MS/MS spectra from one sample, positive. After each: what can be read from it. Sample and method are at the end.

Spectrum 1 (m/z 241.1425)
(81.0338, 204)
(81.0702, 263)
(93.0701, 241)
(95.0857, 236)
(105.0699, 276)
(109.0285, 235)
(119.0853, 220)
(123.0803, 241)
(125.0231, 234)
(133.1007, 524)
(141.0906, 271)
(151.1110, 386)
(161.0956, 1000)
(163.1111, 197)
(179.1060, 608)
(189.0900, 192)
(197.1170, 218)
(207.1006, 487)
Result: Likely formula C13H20O4 ([M+H]+, ion C13H21O4+). Estimated probability 0.72. Retention time: 7.8 min.
Assigned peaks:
  207.1006: C12H15O3+
  197.1170: C11H17O3+
  189.0900: C12H13O2+
  179.1060: C11H15O2+
  163.1111: C11H15O+
  161.0956: C11H13O+
  151.1110: C10H15O+
  141.0906: C8H13O2+
  133.1007: C10H13+
  125.0231: C6H5O3+
  123.0803: C8H11O+
  119.0853: C9H11+
  109.0285: C6H5O2+
  105.0699: C8H9+
  95.0857: C7H11+
  93.0701: C7H9+
  81.0702: C6H9+
  81.0338: C5H5O+

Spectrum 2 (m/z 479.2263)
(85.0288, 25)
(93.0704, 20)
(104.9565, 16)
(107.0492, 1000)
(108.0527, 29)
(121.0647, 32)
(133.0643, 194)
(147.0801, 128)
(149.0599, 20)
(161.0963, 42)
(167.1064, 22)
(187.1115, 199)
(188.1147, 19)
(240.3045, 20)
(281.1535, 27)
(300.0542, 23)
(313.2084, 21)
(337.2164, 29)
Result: [M+H]+ of C25H34O9; a weak lead is OCC1OC(OC(CCc2ccc(O)cc2)CC(O)CCc2ccc(O)cc2)C(O)C(O)C1O or something close to it. Estimated probability 0.61. Retention time: 7.8 min.
Candidates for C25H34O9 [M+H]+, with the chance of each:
  OCC1OC(OC(CCc2ccc(O)cc2)CC(O)CCc2ccc(O)cc2)C(O)C(O)C1O, p=61%
  OCC1OC(OC(CCCCc2ccc(O)c(O)c2)CCc2ccc(O)cc2)C(O)C(O)C1O, p=5%
  none of these, p=34%
Assigned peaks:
  187.1115: C13H15O+
  161.0963: C11H13O+
  147.0801: C10H11O+
  133.0643: C9H9O+
  107.0492: C7H7O+

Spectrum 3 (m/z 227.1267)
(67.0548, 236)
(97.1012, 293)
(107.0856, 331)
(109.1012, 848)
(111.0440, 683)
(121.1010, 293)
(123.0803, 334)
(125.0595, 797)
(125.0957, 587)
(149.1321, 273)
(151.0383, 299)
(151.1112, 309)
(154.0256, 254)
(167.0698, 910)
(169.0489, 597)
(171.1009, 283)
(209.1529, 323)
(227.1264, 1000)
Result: Composition C12H19O4+; not identified further. This scan alone may not settle the call. Estimated probability 0.96. Retention time: 7.7 min.
Assigned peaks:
  227.1264: C12H19O4+ precursor
  171.1009: C9H15O3+
  169.0489: C8H9O4+
  167.0698: C9H11O3+
  151.1112: C10H15O+
  149.1321: C11H17+
  125.0957: C8H13O+
  125.0595: C7H9O2+
  123.0803: C8H11O+
  121.1010: C9H13+
  111.0440: C6H7O2+
  109.1012: C8H13+
  107.0856: C8H11+
  97.1012: C7H13+
  67.0548: C5H7+

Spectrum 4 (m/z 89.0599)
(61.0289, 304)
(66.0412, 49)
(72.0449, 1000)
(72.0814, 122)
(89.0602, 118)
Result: Tentative composition C4H9O2+. May be an in-source fragment. Some main peaks are unassigned, so the spectrum may be mixed. Retention time: 7.8 min.

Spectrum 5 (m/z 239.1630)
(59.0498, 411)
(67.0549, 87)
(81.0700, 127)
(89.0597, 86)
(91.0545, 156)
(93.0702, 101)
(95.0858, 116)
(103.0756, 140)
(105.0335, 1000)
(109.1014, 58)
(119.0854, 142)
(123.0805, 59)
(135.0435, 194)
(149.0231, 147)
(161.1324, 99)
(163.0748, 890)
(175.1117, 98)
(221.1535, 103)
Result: Likely formula C14H22O3 ([M+H]+, ion C14H23O3+). Estimated probability 0.72. Retention time: 7.7 min.
Assigned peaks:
  221.1535: C14H21O2+
  175.1117: C12H15O+
  161.1324: C12H17+
  123.0805: C8H11O+
  119.0854: C9H11+
  109.1014: C8H13+
  105.0335: C7H5O+
  103.0756: C5H11O2+
  95.0858: C7H11+
  93.0702: C7H9+
  91.0545: C7H7+
  81.0700: C6H9+
  67.0549: C5H7+
  59.0498: C3H7O+

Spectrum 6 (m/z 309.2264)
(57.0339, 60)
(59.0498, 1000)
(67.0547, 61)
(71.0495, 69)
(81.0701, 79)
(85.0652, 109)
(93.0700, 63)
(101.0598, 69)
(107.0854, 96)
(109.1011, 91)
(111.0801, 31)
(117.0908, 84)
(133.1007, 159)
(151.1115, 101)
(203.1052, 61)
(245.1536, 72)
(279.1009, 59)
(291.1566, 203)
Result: [M+H]+ of C15H32O6; a weak lead is PPG (5), CC(O)COC(C)COC(C)COC(C)COC(C)CO or something close to it. Estimated probability 0.55. Retention time: 7.8 min.
Candidates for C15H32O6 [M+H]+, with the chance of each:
  PPG (5), CC(O)COC(C)COC(C)COC(C)COC(C)CO, p=35%
  1,2,3-Tris((1-ethoxy)ethoxy)propane, CCOC(C)OCC(COC(C)OCC)OC(C)OCC, p=6%
  none of these, p=59%
Assigned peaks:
  151.1115: C10H15O+
  133.1007: C10H13+
  117.0908: C6H13O2+
  109.1011: C8H13+
  107.0854: C8H11+
  101.0598: C5H9O2+
  93.0700: C7H9+
  85.0652: C5H9O+
  81.0701: C6H9+
  71.0495: C4H7O+
  67.0547: C5H7+
  59.0498: C3H7O+
  57.0339: C3H5O+

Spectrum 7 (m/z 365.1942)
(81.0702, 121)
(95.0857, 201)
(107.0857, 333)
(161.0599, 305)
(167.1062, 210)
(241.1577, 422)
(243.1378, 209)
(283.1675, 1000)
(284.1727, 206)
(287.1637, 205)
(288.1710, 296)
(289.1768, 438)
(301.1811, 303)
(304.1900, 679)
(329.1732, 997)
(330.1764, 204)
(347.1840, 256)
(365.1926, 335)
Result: Likely formula C20H28O6 ([M+H]+, ion C20H29O6+). Estimated probability 0.89. Retention time: 7.9 min.
Assigned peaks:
  365.1926: C20H29O6+ precursor
  347.1840: C20H27O5+
  329.1732: C20H25O4+
  301.1811: C19H25O3+
  288.1710: C18H24O3+•
  287.1637: C18H23O3+
  243.1378: C16H19O2+
  241.1577: C17H21O+
  167.1062: C10H15O2+
  161.0599: C10H9O2+
  107.0857: C8H11+
  95.0857: C7H11+
  81.0702: C6H9+

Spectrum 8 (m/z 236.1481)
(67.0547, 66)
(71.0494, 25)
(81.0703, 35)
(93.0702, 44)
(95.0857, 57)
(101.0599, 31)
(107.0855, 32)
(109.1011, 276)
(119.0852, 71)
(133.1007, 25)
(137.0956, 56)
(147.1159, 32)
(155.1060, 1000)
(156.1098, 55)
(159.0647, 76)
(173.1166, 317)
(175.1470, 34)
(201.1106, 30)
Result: [M+NH4]+ of C10H18O5; best candidate, uncertain: 2-Hydroxydecanedioic acid, O=C(O)CCCCCCCC(O)C(=O)O. Estimated probability 0.51. Retention time: 7.8 min.
Candidates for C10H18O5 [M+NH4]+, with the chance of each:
  2-Hydroxydecanedioic acid, O=C(O)CCCCCCCC(O)C(=O)O, p=51%
  none of these, p=49%
Assigned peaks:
  173.1166: C9H17O3+
  159.0647: C7H11O4+
  155.1060: C9H15O2+
  137.0956: C9H13O+
  119.0852: C9H11+
  109.1011: C8H13+
  95.0857: C7H11+
  93.0702: C7H9+
  67.0547: C5H7+

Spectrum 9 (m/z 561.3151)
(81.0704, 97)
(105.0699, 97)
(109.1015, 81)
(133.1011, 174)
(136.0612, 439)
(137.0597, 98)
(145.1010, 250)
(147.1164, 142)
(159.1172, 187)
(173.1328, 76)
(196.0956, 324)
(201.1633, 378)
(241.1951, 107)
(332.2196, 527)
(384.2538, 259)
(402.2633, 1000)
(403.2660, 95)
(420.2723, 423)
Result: Fragments with one fitting formula: 173.1328 C13H17+, 159.1172 C12H15+, 147.1164 C11H15+, 145.1010 C11H13+, 133.1011 C10H13+, 109.1015 C8H13+, 105.0699 C8H9+, 81.0704 C6H9+. No confident formula. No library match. Retention time: 7.8 min.

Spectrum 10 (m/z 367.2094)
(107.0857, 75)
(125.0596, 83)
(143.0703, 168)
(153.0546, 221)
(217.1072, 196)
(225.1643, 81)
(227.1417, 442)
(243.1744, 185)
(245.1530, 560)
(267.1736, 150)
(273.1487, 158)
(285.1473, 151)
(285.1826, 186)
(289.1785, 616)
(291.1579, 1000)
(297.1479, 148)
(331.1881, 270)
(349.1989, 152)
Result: Likely formula C20H30O6 ([M+H]+, ion C20H31O6+). Estimated probability 0.89. Retention time: 7.8 min.
Assigned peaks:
  297.1479: C19H21O3+
  291.1579: C17H23O4+
  289.1785: C18H25O3+
  285.1473: C18H21O3+
  273.1487: C17H21O3+
  267.1736: C19H23O+
  245.1530: C16H21O2+
  243.1744: C17H23O+
  225.1643: C17H21+
  217.1072: C10H17O5+
  153.0546: C8H9O3+
  143.0703: C7H11O3+
  125.0596: C7H9O2+
  107.0857: C8H11+

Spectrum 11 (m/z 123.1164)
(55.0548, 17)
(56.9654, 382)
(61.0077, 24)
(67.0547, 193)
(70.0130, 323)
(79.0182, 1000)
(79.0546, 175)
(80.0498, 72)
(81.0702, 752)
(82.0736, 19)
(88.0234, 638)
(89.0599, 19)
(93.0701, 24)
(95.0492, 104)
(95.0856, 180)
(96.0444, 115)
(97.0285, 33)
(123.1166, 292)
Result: Tentative composition C9H15+. Some main peaks are unassigned, so the spectrum may be mixed. Retention time: 7.8 min.

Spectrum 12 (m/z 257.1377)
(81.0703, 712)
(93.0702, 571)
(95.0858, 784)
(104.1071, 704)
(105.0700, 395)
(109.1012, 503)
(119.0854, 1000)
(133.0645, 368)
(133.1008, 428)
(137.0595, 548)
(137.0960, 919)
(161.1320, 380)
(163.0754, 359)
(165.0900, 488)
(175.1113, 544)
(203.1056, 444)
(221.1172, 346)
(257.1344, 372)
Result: Tentative composition C13H21O5+. Estimated probability 0.81. Retention time: 7.9 min.
Assigned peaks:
  221.1172: C13H17O3+
  203.1056: C13H15O2+
  175.1113: C12H15O+
  165.0900: C10H13O2+
  163.0754: C10H11O2+
  161.1320: C12H17+
  137.0960: C9H13O+
  137.0595: C8H9O2+
  133.1008: C10H13+
  133.0645: C9H9O+
  119.0854: C9H11+
  109.1012: C8H13+
  105.0700: C8H9+
  95.0858: C7H11+
  93.0702: C7H9+
  81.0703: C6H9+

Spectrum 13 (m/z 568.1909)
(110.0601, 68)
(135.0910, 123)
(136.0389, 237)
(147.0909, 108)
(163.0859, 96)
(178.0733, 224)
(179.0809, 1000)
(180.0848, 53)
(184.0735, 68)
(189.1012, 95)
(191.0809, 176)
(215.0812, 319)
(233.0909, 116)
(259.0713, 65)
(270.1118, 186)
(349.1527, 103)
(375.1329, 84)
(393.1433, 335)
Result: Fragments with one fitting formula: 147.0909 C9H11N2+, 135.0910 C8H11N2+, 110.0601 C6H8NO+. Formula candidates: C28H30N3O10+ 0.10. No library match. Retention time: 7.9 min.

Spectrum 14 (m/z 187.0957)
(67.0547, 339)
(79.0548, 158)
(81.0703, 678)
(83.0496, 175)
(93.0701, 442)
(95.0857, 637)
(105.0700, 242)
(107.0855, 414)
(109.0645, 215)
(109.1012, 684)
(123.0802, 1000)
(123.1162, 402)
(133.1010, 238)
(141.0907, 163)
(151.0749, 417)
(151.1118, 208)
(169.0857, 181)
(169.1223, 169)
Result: Composition C9H15O4+; not identified further. This scan alone may not settle the call. Estimated probability 0.98. Retention time: 7.9 min.
Assigned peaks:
  169.0857: C9H13O3+
  151.0749: C9H11O2+
  141.0907: C8H13O2+
  123.0802: C8H11O+
  109.1012: C8H13+
  109.0645: C7H9O+
  107.0855: C8H11+
  105.0700: C8H9+
  95.0857: C7H11+
  93.0701: C7H9+
  83.0496: C5H7O+
  81.0703: C6H9+
  79.0548: C6H7+
  67.0547: C5H7+

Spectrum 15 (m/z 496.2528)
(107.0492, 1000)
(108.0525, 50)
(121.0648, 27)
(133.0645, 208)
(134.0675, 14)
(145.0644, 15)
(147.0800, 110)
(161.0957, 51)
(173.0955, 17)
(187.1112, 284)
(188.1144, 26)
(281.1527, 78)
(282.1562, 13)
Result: [M+NH4]+ of C25H34O9; a weak lead is OCC1OC(OC(CCc2ccc(O)cc2)CC(O)CCc2ccc(O)cc2)C(O)C(O)C1O or something close to it. Estimated probability 0.52. Retention time: 7.8 min.
Candidates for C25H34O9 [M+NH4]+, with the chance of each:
  OCC1OC(OC(CCc2ccc(O)cc2)CC(O)CCc2ccc(O)cc2)C(O)C(O)C1O, p=52%
  OCC1OC(OC(CCc2ccc(O)cc2)C(O)CCCc2ccc(O)cc2)C(O)C(O)C1O, p=6%
  none of these, p=42%
Assigned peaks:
  187.1112: C13H15O+
  161.0957: C11H13O+
  147.0800: C10H11O+
  133.0645: C9H9O+
  107.0492: C7H7O+

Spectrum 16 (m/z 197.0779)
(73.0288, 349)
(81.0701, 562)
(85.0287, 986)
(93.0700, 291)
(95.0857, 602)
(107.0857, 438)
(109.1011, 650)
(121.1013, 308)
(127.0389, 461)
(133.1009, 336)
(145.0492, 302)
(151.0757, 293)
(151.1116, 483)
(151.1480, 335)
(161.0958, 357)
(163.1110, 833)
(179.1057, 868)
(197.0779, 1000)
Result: Fragments with one fitting formula: 127.0389 C6H7O3+, 95.0857 C7H11+, 85.0287 C4H5O2+, 81.0701 C6H9+, 73.0288 C3H5O2+. No confident formula. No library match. Retention time: 7.7 min.

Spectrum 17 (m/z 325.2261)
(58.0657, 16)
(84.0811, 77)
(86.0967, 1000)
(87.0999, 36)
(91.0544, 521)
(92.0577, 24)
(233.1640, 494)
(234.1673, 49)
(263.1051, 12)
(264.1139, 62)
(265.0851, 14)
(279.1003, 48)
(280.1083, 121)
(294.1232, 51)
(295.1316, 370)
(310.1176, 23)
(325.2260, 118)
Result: [M]+ of C21H29N2O, probably Denatonium, CC[N+](CC)(CC(=O)Nc1c(C)cccc1C)Cc1ccccc1. Likely class: Carboxylic acids and derivatives. Estimated probability 0.88. Retention time: 7.7 min.
Candidates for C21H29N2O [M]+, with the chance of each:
  Denatonium, CC[N+](CC)(CC(=O)Nc1c(C)cccc1C)Cc1ccccc1, p=88%
  none of these, p=12%
Assigned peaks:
  325.2260: C21H29N2O+ precursor
  233.1640: C14H21N2O+
  91.0544: C7H7+ benzyl/tropylium
  86.0967: C5H12N+
  84.0811: C5H10N+

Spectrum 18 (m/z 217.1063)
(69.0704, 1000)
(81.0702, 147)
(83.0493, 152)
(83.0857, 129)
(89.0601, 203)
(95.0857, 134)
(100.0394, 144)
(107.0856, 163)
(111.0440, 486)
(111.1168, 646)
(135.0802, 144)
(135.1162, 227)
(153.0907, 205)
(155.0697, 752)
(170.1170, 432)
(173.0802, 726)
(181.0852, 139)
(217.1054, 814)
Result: Losses from the precursor: 2 H2O to 181.0852, CH2O2 + H2O to 153.0907. Fragments with one fitting formula: 111.1168 C8H15+, 111.0440 C6H7O2+, 107.0856 C8H11+, 95.0857 C7H11+, 89.0601 C4H9O2+, 83.0857 C6H11+, 83.0493 C5H7O+, 81.0702 C6H9+, 69.0704 C5H9+. Commonly read as 89.0601 (polyethylene glycol unit), though other structures fit. No confident formula. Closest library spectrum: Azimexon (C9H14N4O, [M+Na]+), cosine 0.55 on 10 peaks; too weak to name it. Retention time: 7.7 min.

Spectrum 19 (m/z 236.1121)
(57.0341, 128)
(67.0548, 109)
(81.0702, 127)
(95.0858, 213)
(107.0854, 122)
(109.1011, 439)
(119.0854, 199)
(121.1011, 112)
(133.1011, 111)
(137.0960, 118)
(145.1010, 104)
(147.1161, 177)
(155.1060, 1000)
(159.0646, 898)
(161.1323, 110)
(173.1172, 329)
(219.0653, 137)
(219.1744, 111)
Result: Tentative composition C9H18NO6+. Retention time: 7.9 min.

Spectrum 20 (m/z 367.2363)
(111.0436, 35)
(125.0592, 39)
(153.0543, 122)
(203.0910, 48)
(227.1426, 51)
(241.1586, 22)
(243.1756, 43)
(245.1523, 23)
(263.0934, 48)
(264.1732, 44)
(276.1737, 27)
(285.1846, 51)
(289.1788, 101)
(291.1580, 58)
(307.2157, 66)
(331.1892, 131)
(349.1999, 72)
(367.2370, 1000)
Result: Tentative composition C23H31N2O2+. This scan alone may not settle the call. Retention time: 7.8 min.

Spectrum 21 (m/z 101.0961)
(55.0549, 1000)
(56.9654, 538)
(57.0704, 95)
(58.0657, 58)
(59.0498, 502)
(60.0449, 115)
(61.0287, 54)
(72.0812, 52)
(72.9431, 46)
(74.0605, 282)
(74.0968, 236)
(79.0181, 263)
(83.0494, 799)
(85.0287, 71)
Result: Composition C6H13O+; not identified further. This scan alone may not settle the call. Retention time: 7.7 min.

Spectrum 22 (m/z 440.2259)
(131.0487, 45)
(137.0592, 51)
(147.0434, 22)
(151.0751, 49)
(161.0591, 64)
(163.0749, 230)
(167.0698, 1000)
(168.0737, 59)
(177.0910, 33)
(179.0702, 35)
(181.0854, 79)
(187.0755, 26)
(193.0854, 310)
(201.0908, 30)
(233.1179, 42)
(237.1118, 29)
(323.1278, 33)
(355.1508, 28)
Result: [M+NH4]+ of C22H30O8; best candidate, uncertain: 5,5'-Dimethoxysecoisolariciresinol, COc1cc(CC(CO)C(CO)Cc2cc(OC)c(O)c(OC)c2)cc(OC)c1O. Likely class: Dibenzylbutane lignans. Estimated probability 0.53. Retention time: 7.8 min.
Candidates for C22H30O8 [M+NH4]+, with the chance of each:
  5,5'-Dimethoxysecoisolariciresinol, COc1cc(CC(CO)C(CO)Cc2cc(OC)c(O)c(OC)c2)cc(OC)c1O, p=53%
  none of these, p=47%
Assigned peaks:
  233.1179: C14H17O3+
  193.0854: C11H13O3+
  181.0854: C10H13O3+
  167.0698: C9H11O3+
  163.0749: C10H11O2+
  161.0591: C10H9O2+
  151.0751: C9H11O2+
  137.0592: C8H9O2+
  131.0487: C9H7O+

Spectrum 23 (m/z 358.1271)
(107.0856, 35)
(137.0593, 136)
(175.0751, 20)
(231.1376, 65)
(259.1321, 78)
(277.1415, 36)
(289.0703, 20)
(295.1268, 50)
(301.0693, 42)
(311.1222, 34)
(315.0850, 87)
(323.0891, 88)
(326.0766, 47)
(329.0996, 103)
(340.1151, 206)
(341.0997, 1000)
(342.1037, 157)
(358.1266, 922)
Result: Tentative composition C19H20NO6+. Retention time: 7.9 min.

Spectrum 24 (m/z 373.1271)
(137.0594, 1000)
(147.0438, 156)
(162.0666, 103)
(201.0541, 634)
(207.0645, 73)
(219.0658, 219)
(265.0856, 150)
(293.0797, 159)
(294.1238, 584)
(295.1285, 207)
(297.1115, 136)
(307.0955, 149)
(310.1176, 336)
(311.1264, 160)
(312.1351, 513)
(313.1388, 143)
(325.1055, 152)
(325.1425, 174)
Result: Tentative composition C20H21O7+. Estimated probability 0.61. Retention time: 7.8 min.
Candidates, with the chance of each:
  COc1cc(C2OC(=O)C3C(c4ccc(O)c(OC)c4)OCC23)ccc1O as [M+H]+, p=14%
  COc1cc(CC2C(=O)OCC2C(=O)c2ccc(O)c(OC)c2)ccc1O as [M+H]+, p=6%
  COc1ccccc1OCC(=O)OCC(=O)c1ccc2c(c1)OCCCO2 as [M+H]+, p=3%
  COc1cc(C2Oc3c(OC)cc(C(=O)C(O)CO)cc3C2CO)ccc1O as [M+H-H2O]+, p=3%
  none of these, p=74%
Assigned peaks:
  325.1055: C19H17O5+
  312.1351: C19H20O4+•
  311.1264: C19H19O4+
  307.0955: C19H15O4+
  297.1115: C18H17O4+
  294.1238: C19H18O3+•
  293.0797: C18H13O4+
  265.0856: C17H13O3+
  219.0658: C12H11O4+
  207.0645: C11H11O4+
  201.0541: C12H9O3+
  162.0666: C10H10O2+•
  147.0438: C9H7O2+
  137.0594: C8H9O2+

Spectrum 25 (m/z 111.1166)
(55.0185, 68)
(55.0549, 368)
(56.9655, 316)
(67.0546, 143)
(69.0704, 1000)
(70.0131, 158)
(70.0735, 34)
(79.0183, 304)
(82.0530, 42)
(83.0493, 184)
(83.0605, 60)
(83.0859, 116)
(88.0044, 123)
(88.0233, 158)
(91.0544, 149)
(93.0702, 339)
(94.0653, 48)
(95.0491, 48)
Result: Tentative composition C8H15+. This scan alone may not settle the call. Retention time: 7.7 min.

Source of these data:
The study covers: Bacteria, Fungi
Acquired on: Q Exactive Plus
Run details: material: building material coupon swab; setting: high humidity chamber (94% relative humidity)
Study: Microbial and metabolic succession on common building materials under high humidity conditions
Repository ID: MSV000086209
